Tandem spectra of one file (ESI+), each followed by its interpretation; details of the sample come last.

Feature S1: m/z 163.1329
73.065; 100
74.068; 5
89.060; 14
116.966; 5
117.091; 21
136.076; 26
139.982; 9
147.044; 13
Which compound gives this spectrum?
[M+H]+ of C8H18O3, probably Diethylene glycol diethyl ether, CCOCCOCCOCC. Class: Organooxygen compounds. Retention time: 144 s.
Peak formulas, by exact mass: m/z 73.065 C4H9O+ (C4H10O2 lost); m/z 89.060 C4H9O2+ (C4H10O lost); m/z 117.091 C6H13O2+ (C2H6O lost)
Possible structures for C8H18O3 [M+H]+ (probability): Diethylene glycol diethyl ether, CCOCCOCCOCC: 0.72; none of these: 0.28

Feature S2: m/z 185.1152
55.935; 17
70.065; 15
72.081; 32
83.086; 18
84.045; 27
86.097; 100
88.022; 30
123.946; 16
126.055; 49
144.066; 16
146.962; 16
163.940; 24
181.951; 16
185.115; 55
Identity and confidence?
Not annotated. Retention time: 145 s.

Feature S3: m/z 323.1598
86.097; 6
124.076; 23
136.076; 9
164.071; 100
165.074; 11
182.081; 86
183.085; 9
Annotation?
Tentative composition C16H23N2O5+. Retention time: 145 s.
Peak formulas, by exact mass: m/z 86.097 C5H12N+; m/z 124.076 C7H10NO+; m/z 136.076 C8H10NO+; m/z 164.071 C9H10NO2+; m/z 182.081 C9H12NO3+

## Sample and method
Sample origin: Mus musculus
Mass spectrometer: Q-Exactive
Study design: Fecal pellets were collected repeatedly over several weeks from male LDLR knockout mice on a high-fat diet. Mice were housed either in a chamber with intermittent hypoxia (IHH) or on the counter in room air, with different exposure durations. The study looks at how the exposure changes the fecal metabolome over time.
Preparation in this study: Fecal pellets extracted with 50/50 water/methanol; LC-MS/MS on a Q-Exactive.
This injection: genotype: LDLR knockout; extract: 50/50 water/methanol; dose: 4 weeks; time: collection 4; setting: On counter; medium: high-fat diet; latitude and longitude as deposited: 32.84 N, 117.26 W; treatment: room air control; cage: 12; material: feces
Project: Mouse Fecal Metabolites
Accession: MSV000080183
